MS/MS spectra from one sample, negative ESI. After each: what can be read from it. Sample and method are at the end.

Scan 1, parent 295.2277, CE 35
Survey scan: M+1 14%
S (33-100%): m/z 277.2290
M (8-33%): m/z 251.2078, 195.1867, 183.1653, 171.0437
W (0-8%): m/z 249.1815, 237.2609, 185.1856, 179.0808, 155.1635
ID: Ion formula probably C18H31O3-. This scan alone may not settle the call. Much of the strong signal is not assigned to this ion. RT 5255 s.

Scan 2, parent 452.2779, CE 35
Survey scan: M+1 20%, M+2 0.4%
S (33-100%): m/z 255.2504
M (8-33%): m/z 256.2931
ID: Ion formula probably C21H43NO7P-. This scan alone may not settle the call. RT 5117 s.

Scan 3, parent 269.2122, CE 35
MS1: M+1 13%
S (33-100%): m/z 251.2015 [C16H27O2- (loss of H2O)]
M (8-33%): m/z 225.1961, 223.2019, 195.1428
W (0-8%): m/z 249.2772, 241.2994, 207.2045, 169.1707, 113.0557
ID: Ion formula probably C16H29O3-. Confidence 0.70. RT 5141 s.

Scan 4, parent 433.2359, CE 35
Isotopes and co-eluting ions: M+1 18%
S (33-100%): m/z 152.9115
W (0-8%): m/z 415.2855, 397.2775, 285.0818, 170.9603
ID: Ion formula probably C21H38O7P-. Much of the strong signal is not assigned to this ion. RT 5218 s.

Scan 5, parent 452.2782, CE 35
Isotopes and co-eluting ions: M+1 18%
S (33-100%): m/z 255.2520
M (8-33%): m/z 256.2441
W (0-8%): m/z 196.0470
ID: Ion formula probably C21H43NO7P-. This scan alone may not settle the call. RT 5113 s.

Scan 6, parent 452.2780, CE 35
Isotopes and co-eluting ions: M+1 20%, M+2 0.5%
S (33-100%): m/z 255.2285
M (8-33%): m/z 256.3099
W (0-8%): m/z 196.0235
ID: A weak lead: LPE 16:0, C21H44NO7P, [M-H]-. RT 5115 s.

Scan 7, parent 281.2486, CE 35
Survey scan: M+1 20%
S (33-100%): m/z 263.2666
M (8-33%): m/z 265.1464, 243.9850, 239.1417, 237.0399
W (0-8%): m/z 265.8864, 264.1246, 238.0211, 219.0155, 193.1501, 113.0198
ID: Ion formula probably C18H33O2-. This scan alone may not settle the call. Much of the strong signal is not assigned to this ion. RT 5304 s.

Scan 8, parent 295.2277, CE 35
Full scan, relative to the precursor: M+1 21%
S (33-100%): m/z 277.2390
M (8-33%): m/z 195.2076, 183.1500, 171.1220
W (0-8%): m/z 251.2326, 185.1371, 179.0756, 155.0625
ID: Ion formula probably C18H31O3-. This scan alone may not settle the call. Much of the strong signal is not assigned to this ion. RT 5251 s.

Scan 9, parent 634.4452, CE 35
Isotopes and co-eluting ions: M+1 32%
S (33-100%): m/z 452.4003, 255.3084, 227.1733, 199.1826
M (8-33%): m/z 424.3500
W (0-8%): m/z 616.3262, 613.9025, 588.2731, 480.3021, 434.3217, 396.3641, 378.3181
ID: Ion formula probably C33H65NO8P-. This scan alone may not settle the call. Much of the strong signal is not assigned to this ion. RT 5257 s.

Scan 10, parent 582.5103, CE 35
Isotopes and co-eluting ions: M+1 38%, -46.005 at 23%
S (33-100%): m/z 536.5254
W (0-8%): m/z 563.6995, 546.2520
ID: Likely inorganic or metal-containing ion. Confidence 0.65. RT 5241 s.

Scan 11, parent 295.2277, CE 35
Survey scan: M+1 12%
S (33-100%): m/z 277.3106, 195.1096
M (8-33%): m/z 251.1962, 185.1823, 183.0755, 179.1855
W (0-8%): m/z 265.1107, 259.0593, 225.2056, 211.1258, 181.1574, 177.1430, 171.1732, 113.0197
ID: Ion formula probably C18H31O3-. This scan alone may not settle the call. Much of the strong signal is not assigned to this ion. RT 5221 s.

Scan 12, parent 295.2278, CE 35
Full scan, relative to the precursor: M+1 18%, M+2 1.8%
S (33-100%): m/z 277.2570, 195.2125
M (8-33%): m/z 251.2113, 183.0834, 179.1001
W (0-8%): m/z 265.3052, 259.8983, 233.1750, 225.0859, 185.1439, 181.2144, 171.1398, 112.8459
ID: Ion formula probably C18H31O3-. This scan alone may not settle the call. Much of the strong signal is not assigned to this ion. RT 5223 s.

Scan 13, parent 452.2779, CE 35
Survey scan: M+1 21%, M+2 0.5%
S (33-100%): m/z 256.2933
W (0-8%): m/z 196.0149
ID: Ion formula probably C21H43NO7P-. This scan alone may not settle the call. Much of the strong signal is not assigned to this ion. RT 5127 s.

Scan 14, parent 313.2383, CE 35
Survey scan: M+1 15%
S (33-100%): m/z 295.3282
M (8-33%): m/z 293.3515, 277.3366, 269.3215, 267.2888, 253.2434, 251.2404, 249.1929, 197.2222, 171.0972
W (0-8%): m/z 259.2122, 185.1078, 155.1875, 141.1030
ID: Ion formula probably C18H33O4-. This ion alone may not settle the call. Much of the strong signal is not assigned to this ion. RT 5249 s.

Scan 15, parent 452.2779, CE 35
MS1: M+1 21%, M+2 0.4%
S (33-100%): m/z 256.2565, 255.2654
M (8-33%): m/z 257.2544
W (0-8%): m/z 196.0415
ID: Ion formula probably C21H43NO7P-. This scan alone may not settle the call. Much of the strong signal is not assigned to this ion. RT 5125 s.

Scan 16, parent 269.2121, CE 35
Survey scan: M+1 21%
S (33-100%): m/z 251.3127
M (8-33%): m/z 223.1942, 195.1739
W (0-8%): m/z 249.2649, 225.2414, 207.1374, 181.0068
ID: Ion formula probably C16H29O3-. This scan alone may not settle the call. Much of the strong signal is not assigned to this ion. RT 5138 s.

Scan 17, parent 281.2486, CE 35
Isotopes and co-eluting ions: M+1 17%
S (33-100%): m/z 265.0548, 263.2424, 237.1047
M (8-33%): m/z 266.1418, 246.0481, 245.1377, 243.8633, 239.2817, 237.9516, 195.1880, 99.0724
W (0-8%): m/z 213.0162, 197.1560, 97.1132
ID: Ion formula probably C18H33O2-. Much of the strong signal is not assigned to this ion. RT 5307 s.

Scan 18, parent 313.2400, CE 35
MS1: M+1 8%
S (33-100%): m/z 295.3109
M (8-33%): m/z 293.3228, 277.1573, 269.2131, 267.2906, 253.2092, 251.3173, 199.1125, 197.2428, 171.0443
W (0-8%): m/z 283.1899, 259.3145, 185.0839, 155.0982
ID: Ion formula probably C18H33O4-. This ion alone may not settle the call. Much of the strong signal is not assigned to this ion. RT 5252 s.

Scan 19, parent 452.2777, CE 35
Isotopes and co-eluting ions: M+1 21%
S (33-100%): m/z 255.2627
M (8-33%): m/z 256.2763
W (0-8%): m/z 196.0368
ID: Ion formula probably C21H43NO7P-. This scan alone may not settle the call. RT 5140 s.

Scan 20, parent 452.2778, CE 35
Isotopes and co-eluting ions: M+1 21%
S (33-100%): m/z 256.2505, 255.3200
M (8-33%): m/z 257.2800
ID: Ion formula probably C21H43NO7P-. This scan alone may not settle the call. RT 5130 s.

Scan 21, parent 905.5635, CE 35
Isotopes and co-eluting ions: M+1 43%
S (33-100%): m/z 887.3849, 743.6227, 453.4191, 452.4326
M (8-33%): m/z 888.5609, 863.4789, 794.1559, 742.5117, 725.4772, 701.5765, 580.6293, 280.2648 [C18H34NO-]
W (0-8%): m/z 861.9744, 581.6710
ID: A weak lead: LPE 16:0, C21H44NO7P, [2M-H]-. This ion alone may not settle the call. Confidence 0.61. RT 5132 s.

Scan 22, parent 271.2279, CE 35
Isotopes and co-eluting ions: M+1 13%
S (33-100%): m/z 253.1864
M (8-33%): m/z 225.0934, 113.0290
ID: Ion formula probably C16H31O3-. This scan alone may not settle the call. Much of the strong signal is not assigned to this ion. RT 5261 s.

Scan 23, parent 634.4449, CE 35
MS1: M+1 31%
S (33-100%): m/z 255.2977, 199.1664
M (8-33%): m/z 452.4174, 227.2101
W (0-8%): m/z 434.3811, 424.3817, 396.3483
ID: Ion formula probably C33H65NO8P-. Much of the strong signal is not assigned to this ion. RT 5260 s.

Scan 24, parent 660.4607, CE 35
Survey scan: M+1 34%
S (33-100%): m/z 281.2830 [C19H37O-]
M (8-33%): m/z 478.4333, 199.1676
W (0-8%): m/z 460.2150, 424.2737, 396.1531
ID: Ion formula probably C35H67NO8P-. Confidence 0.57. RT 5294 s.

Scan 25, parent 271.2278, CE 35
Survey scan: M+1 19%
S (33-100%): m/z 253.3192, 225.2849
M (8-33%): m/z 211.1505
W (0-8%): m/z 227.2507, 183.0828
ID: Composition C16H31O3-; not identified further. This scan alone may not settle the call. Much of the strong signal is not assigned to this ion. RT 5175 s.

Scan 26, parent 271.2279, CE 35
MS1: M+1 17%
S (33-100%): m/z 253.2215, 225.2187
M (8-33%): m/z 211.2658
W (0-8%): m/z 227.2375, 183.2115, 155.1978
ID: Composition C16H31O3-; not identified further. Much of the strong signal is not assigned to this ion. RT 5178 s.

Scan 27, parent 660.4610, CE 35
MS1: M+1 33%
S (33-100%): m/z 281.2477 [C18H33O2-]
M (8-33%): m/z 478.3964, 396.3240 [C20H47NO4P-], 253.2274, 199.1447
W (0-8%): m/z 592.3006, 267.0811
ID: Ion formula probably C35H67NO8P-. Confidence 0.54. RT 5237 s.

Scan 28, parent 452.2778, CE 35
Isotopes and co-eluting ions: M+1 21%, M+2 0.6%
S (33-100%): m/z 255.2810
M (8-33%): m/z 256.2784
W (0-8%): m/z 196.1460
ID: Ion formula probably C21H43NO7P-. This scan alone may not settle the call. RT 5145 s.

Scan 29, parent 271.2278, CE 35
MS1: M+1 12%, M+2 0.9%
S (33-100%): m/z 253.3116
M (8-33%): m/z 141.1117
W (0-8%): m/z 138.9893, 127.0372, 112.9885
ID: Ion formula probably C16H31O3-. This scan alone may not settle the call. Much of the strong signal is not assigned to this ion. RT 5234 s.

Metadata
Listed for the study as a whole: food metagenome, blank sample
Instrument: LTQ-FT (Thermo Fisher Scientific)
Sample metadata: organism: food metagenome; food: Cheese (Parmesan)
Dataset: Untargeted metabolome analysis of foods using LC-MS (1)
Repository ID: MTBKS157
